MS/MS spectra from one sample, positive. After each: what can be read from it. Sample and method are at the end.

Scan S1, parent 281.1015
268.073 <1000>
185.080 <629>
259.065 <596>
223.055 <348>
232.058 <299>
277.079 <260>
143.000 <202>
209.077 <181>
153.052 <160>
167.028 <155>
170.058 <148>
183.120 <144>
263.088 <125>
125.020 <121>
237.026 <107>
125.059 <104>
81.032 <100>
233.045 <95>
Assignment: Best ion formula, uncertain: C14H17O6+. Possibly formed in the source. Some main peaks are unassigned, so the spectrum may be mixed. Retention time: 124 s.

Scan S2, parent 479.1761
209.080 <1000> (C11H13O4+)
185.081 <956> (C9H13O4+)
227.090 <875>
197.078 <537>
194.058 <507> (C10H10O4+•)
281.100 <447> (C14H17O6+ (C6H14O7 lost))
167.071 <366> (C9H11O3+)
133.050 <338> (C5H9O4+)
299.109 <326>
251.091 <272> (C13H15O5+)
317.121 <264>
182.059 <246>
178.060 <241>
210.088 <241> (C11H14O4+•)
154.063 <191> (C8H10O3+•)
311.106 <189>
153.055 <185> (C8H9O3+)
228.094 <173>
Assignment: Likely Kelampayoside A, COc1cc(OC2OC(COC3OCC(O)(CO)C3O)C(O)C(O)C2O)cc(OC)c1OC or a close isomer (C20H30O13, [M+H]+). Likely class: Organooxygen compounds. Retention time: 122 s.
Ranked candidates for C20H30O13 [M+H]+: Kelampayoside A, COc1cc(OC2OC(COC3OCC(O)(CO)C3O)C(O)C(O)C2O)cc(OC)c1OC, p=0.24; COc1cc(OC2OC(COC3OCC(O)C(O)C3O)C(O)C(O)C2O)cc(OC)c1OC, p=0.03; not listed, p=0.73

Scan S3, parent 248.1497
118.087 <1000> (C5H12NO2+ (C6H10O3 lost))
248.150 <775> (C11H22NO5+ precursor)
230.139 <218> (C11H20NO4+ (H2O lost))
202.105 <188>
184.097 <142> (C9H14NO3+ (C2H8O2 lost))
101.059 <52> (C5H9O2+ (C6H13NO3 lost))
124.076 <45> (C7H10NO+ (C4H12O4 lost))
203.115 <45>
231.151 <45>
87.081 <44> (C5H11O+ (C6H11NO4 lost))
113.060 <42> (C6H9O2+ (C5H13NO3 lost))
119.091 <40>
144.061 <39>
216.036 <28>
102.056 <28>
151.108 <27>
79.055 <24>
95.051 <24>
Assignment: C11H22NO5+; most likely C11H21NO5 as [M+H]+. No structure assigned. This scan alone may not settle the call. Retention time: 143 s.

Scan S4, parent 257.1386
137.059 <1000> (C8H9O2+ (C5H12O3 lost))
165.091 <445> (C10H13O2+ (C3H8O3 lost))
133.064 <366> (C9H9O+ (C4H12O4 lost))
239.130 <197>
183.102 <172> (C10H15O3+ (C3H6O2 lost))
257.136 <168> (C13H21O5+ precursor)
221.119 <163>
146.045 <98>
149.062 <95>
138.063 <86>
165.051 <82>
239.090 <77>
175.074 <71> (C11H11O2+ (C2H10O3 lost))
166.093 <67>
186.106 <65>
179.006 <64>
221.079 <64>
134.051 <61>
Assignment: C13H21O5+; most likely C13H20O5 as [M+H]+. No structure assigned. Retention time: 127 s.
Ranked candidates for C13H20O5 [M+H]+: 2-[4-(3-Hydroxypropyl)-2-methoxyphenoxy]-1,3-propanediol, COc1cc(CCCO)ccc1OC(CO)CO, p=0.14; 6-(3-hydroxy-4-methoxyphenyl)hexane-1,2,4-triol, COc1ccc(CCC(O)CC(O)CO)cc1O, p=0.05; not listed, p=0.81

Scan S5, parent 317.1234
149.060 <1000> (C9H9O2+ (C5H12O6 lost))
209.081 <172> (C11H13O4+ (C3H8O4 lost))
197.080 <149>
150.063 <106>
194.059 <91>
105.034 <87> (C7H5O+)
182.056 <83>
281.100 <70>
195.064 <45>
227.089 <42>
235.095 <40> (C13H15O4+ (CH6O4 lost))
219.099 <36>
263.098 <35>
251.089 <34>
179.034 <29>
221.085 <27>
167.070 <26>
189.051 <26>
Assignment: C14H21O8+; most likely C14H20O8 as [M+H]+. No structure assigned. This scan alone may not settle the call. Retention time: 124 s.

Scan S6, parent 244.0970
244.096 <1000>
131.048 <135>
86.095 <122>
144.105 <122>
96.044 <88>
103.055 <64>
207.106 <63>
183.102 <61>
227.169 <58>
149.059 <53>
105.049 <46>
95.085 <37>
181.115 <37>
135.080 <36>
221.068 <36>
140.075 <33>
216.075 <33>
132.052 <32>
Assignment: Best ion formula, uncertain: C14H14NO3+. This scan alone may not settle the call. Retention time: 124 s.

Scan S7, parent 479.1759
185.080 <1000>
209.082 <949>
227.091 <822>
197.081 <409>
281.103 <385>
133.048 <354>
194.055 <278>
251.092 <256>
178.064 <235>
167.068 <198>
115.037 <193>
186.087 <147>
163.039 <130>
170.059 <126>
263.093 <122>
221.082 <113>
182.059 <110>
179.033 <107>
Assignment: Ion formula C20H31O13+; adduct and structure open. This scan alone may not settle the call. Retention time: 123 s.

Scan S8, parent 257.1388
137.059 <1000> (C8H9O2+ (C5H12O3 lost))
165.091 <648> (C10H13O2+ (C3H8O3 lost))
133.065 <524> (C9H9O+ (C4H12O4 lost))
137.040 <211>
183.098 <172>
138.064 <158>
255.037 <146>
200.129 <144>
105.030 <141>
163.075 <124> (C10H11O2+ (C3H10O3 lost))
237.070 <118>
82.069 <110>
196.056 <110>
105.072 <104>
119.082 <96>
75.044 <93> (C3H7O2+ (C10H14O3 lost))
238.189 <93>
179.000 <90>
Assignment: Best ion formula, uncertain: C13H21O5+. Retention time: 126 s.

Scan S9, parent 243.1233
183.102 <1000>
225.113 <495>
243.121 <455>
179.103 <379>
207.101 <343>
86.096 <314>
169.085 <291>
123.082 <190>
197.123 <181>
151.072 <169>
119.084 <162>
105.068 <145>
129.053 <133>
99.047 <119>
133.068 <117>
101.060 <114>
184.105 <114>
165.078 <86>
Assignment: Precursor loses H2O to 225.113, 2 H2O to 207.101, C2H4O2 to 183.102. Small ions: 101.060 C5H9O2+, 86.096 C5H12N+. Formula: undetermined. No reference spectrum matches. Retention time: 121 s.

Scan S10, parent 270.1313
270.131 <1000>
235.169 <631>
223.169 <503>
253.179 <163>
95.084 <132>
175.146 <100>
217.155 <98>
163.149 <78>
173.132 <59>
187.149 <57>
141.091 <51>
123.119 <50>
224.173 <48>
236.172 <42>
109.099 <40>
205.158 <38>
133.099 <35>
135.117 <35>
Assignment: Best ion formula, uncertain: C11H21NNaO5+. This ion alone may not settle the call. Some main peaks are unassigned, so the spectrum may be mixed. Retention time: 144 s.

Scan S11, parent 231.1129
158.097 <1000> (C11H12N+ (C2H3NO2 lost))
231.113 <647> (C13H15N2O2+ precursor)
214.087 <389>
188.068 <294>
157.089 <146> (C11H11N+•)
168.083 <128>
143.075 <126>
130.065 <109> (C9H8N+ indolylmethyl (quinolinium))
154.062 <79>
159.101 <55>
156.082 <52>
171.064 <52>
196.071 <51>
170.121 <45>
158.064 <41>
160.106 <39>
167.072 <38>
170.099 <38>
Assignment: [M+H]+ of C13H14N2O2, probably Tetrahydroharman-3-carboxylic acid, CC1NC(C(=O)O)Cc2c1[nH]c1ccccc21. Likely class: Harmala alkaloids. This scan alone may not settle the call. Retention time: 125 s.
Ranked candidates for C13H14N2O2 [M+H]+: Tetrahydroharman-3-carboxylic acid, CC1NC(C(=O)O)Cc2c1[nH]c1ccccc21, p=0.80; not listed, p=0.20

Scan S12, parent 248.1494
118.086 <1000> (C5H12NO2+ (C6H10O3 lost))
248.150 <795> (C11H22NO5+ precursor)
202.107 <222> (C9H16NO4+ (C2H6O lost))
230.139 <193> (C11H20NO4+ (H2O lost))
119.090 <90>
116.034 <71> (C4H6NO3+ (C7H16O2 lost))
184.097 <55> (C9H14NO3+ (C2H8O2 lost))
144.065 <53> (C6H10NO3+ (C5H12O2 lost))
124.076 <35>
231.141 <35>
203.110 <29>
103.077 <25>
174.109 <20>
131.068 <19>
142.087 <19>
105.033 <19>
160.097 <19>
128.072 <18>
Assignment: [M+H]+ of C11H21NO5, probably CCOC(=O)CCNC(=O)C(O)C(C)(C)CO. Likely class: Carboxylic acids and derivatives. Retention time: 144 s.
Ranked candidates for C11H21NO5 [M+H]+: CCOC(=O)CCNC(=O)C(O)C(C)(C)CO, p=0.73; not listed, p=0.27

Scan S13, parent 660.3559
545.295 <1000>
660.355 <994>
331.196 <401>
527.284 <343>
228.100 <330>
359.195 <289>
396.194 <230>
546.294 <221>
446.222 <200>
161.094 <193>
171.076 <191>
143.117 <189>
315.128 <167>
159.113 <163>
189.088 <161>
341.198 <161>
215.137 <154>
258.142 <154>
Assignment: Small ions: 171.076 C7H11N2O3+, 159.113 C7H15N2O2+. Formula: undetermined. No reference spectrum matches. Retention time: 141 s.

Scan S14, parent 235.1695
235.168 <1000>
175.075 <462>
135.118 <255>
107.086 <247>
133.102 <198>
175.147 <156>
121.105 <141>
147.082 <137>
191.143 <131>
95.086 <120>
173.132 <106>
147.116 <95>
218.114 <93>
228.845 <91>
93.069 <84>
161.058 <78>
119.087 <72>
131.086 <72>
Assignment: Ion formula C15H23O2+; adduct and structure open. Retention time: 145 s.

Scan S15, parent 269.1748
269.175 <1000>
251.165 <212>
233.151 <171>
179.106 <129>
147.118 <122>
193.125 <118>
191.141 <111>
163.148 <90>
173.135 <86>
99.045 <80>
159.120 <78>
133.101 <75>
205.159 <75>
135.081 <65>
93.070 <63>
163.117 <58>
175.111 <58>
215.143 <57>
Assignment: Ion formula C15H25O4+; adduct and structure open. This scan alone may not settle the call. Retention time: 134 s.

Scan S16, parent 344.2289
163.075 <1000> (C10H11O2+ (C4H23NO6 lost))
327.199 <328>
133.086 <196> (C6H13O3+)
105.035 <171>
164.079 <86>
89.061 <56>
306.042 <54>
328.205 <49>
246.054 <48>
221.135 <42>
90.063 <38>
342.150 <36>
283.176 <28>
206.097 <27>
291.159 <27>
329.200 <26>
262.083 <25>
294.050 <25>
Assignment: Tentatively heptaethylene glycol, OCCOCCOCCOCCOCCOCCOCCO (C14H30O8, [M+NH4]+). This scan alone may not settle the call. Retention time: 128 s.
Ranked candidates for C14H30O8 [M+NH4]+: heptaethylene glycol, OCCOCCOCCOCCOCCOCCOCCO, p=0.52; not listed, p=0.48

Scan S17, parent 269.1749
269.175 <1000> (C15H25O4+ precursor)
233.153 <229> (C15H21O2+ (2 H2O lost))
251.164 <189> (C15H23O3+ (H2O lost))
193.121 <100>
179.108 <81>
135.080 <79> (C9H11O+ (C6H14O3 lost))
173.131 <75>
191.143 <63> (C13H19O+ (C2H6O3 lost))
215.143 <61> (C15H19O+ (3 H2O lost))
151.111 <61> (C10H15O+ (C5H10O3 lost))
205.159 <59> (C14H21O+ (CH2O2 + H2O lost))
133.101 <55> (C10H13+ (C5H12O4 lost))
149.133 <55> (C11H17+ (C4H8O4 lost))
175.112 <51> (C12H15O+ (C3H10O3 lost))
145.101 <46> (C11H13+ (C4H12O4 lost))
93.069 <45> (C7H9+ (C8H16O4 lost))
234.156 <44>
119.084 <44>
Assignment: C15H25O4+; most likely C15H24O4 as [M+H]+. No structure assigned. Retention time: 132 s.
Ranked candidates for C15H24O4 [M+H]+: Deoxydihydro-artemisinin, CC1CCC2C(C)C(O)OC3OC4(C)CCC1C32O4, p=0.10; CC1CCC2C(C)COC3OC4(C)CCC1C32OO4, p=0.03; not listed, p=0.87

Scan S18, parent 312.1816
167.070 <1000> (C9H11O3+ (C7H15NO2 lost))
149.060 <819> (C9H9O2+ (C7H17NO3 lost))
312.182 <641> (C16H26NO5+ precursor)
105.035 <163>
253.110 <141>
87.044 <100> (C4H7O2+)
168.072 <80>
188.068 <44>
271.969 <40>
148.966 <37>
87.031 <35>
258.142 <34>
310.171 <34>
181.093 <31>
111.119 <30>
174.114 <30>
220.120 <29>
220.936 <29>
Assignment: Best ion formula, uncertain: C16H26NO5+. This scan alone may not settle the call. Retention time: 125 s.

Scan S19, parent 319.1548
149.060 <1000> (C9H9O2+ (C9H14O3 lost))
173.095 <208> (C12H13O+ (C6H10O4 lost))
147.081 <207>
283.133 <156> (C18H19O3+ (2 H2O lost))
191.109 <148>
255.099 <140>
123.043 <114>
150.063 <103>
145.062 <68>
301.146 <60>
319.156 <56> (C18H23O5+ precursor)
121.066 <50>
151.067 <48>
131.049 <45> (C9H7O+ (C9H16O4 lost))
256.105 <42>
317.079 <42>
86.097 <41>
148.082 <38>
Assignment: Best ion formula, uncertain: C18H23O5+. This scan alone may not settle the call. Retention time: 141 s.

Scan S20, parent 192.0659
146.060 <1000> (C9H8NO+ (CH2O2 lost))
192.065 <989> (C10H10NO3+ precursor)
166.092 <100>
145.057 <92>
168.072 <92>
177.060 <92>
181.062 <92>
114.057 <87>
132.044 <79> (C8H6NO+ (C2H4O2 lost))
135.050 <79>
164.035 <79> (C8H6NO3+ (C2H4 lost))
128.050 <74> (C9H6N+ (CH2O2 + H2O lost))
145.096 <74>
118.066 <68> (C8H8N+ (C2H2O3 lost))
143.046 <68>
158.062 <68>
159.068 <68>
138.026 <66>
Assignment: C10H10NO3+; most likely C10H9NO3 as [M+H]+. No structure assigned. Retention time: 128 s.
Ranked candidates for C10H9NO3 [M+H]+: (2-oxo-2,3-dihydro-1H-indol-3-yl)acetic acid, O=C(O)CC1C(O)=Nc2ccccc21, p=0.16; not listed, p=0.84

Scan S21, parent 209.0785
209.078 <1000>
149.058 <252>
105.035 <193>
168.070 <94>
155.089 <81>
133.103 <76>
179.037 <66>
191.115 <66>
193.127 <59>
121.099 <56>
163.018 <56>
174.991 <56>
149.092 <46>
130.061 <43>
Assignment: Best ion formula, uncertain: C9H14NaO4+. Retention time: 122 s.

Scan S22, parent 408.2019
408.202 <1000> (C21H30NO7+ precursor)
317.140 <770> (C21H19NO2+•)
163.076 <503> (C10H11O2+)
181.087 <393>
123.043 <337> (C7H7O2+)
189.091 <286> (C12H13O2+)
207.100 <245>
329.141 <187>
273.116 <183> (C19H15NO+•)
165.057 <170> (C12H7N+•)
147.045 <161>
271.096 <159>
299.127 <146> (C18H19O4+ (C3H11NO3 lost))
318.146 <141>
148.051 <125> (C9H8O2+•)
300.130 <120>
135.081 <118> (C9H11O+)
137.057 <112>
Assignment: Best ion formula, uncertain: C21H30NO7+. Retention time: 138 s.

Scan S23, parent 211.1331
149.060 <1000> (C9H9O2+ (C3H10O lost))
105.033 <434> (C7H5O+ (C5H14O2 lost))
169.124 <84>
197.011 <70>
188.071 <59>
107.085 <57> (C8H11+ (C4H8O3 lost))
99.044 <53> (C5H7O2+ (C7H12O lost))
168.027 <49>
95.047 <45>
149.036 <45>
86.096 <40>
150.059 <34>
180.024 <34>
198.039 <33>
179.068 <32>
193.113 <32>
100.047 <29>
145.096 <29>
Assignment: C12H19O3+; most likely C12H18O3 as [M+H]+. No structure assigned. This scan alone may not settle the call. Retention time: 126 s.
Ranked candidates for C12H18O3 [M+H]+: CC(=O)C=CC1C2(C)CC(O)CC1(C)O2, p=0.10; not listed, p=0.90

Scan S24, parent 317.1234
149.059 <1000> (C9H9O2+ (C5H12O6 lost))
150.062 <162>
105.033 <107> (C7H5O+)
209.082 <107>
194.058 <106> (C10H10O4+•)
197.078 <83>
227.086 <74>
281.104 <52>
185.080 <43> (C9H13O4+ (C5H8O4 lost))
182.062 <42>
263.093 <40>
198.085 <35>
178.060 <28>
299.116 <28>
167.069 <26>
184.074 <25>
210.074 <24>
106.035 <23>
Assignment: C14H21O8+; most likely C14H20O8 as [M+H]+. No structure assigned. This scan alone may not settle the call. Retention time: 122 s.

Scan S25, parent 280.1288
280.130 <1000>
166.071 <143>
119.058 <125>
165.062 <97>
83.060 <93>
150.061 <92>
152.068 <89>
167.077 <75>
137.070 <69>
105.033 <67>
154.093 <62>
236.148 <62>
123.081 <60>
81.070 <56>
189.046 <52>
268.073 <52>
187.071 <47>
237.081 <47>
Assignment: Small ions: 123.081 C8H11O+, 83.060 C4H7N2+, 81.070 C6H9+. Formula: undetermined. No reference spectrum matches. Retention time: 120 s.

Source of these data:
Sample origin: Homo sapiens
Mass spectrometer: maXis
Preparation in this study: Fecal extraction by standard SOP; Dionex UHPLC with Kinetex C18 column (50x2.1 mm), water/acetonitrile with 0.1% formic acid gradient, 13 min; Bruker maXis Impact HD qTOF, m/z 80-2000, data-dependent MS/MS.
Sample: material: feces
Title: Danone fermentation study
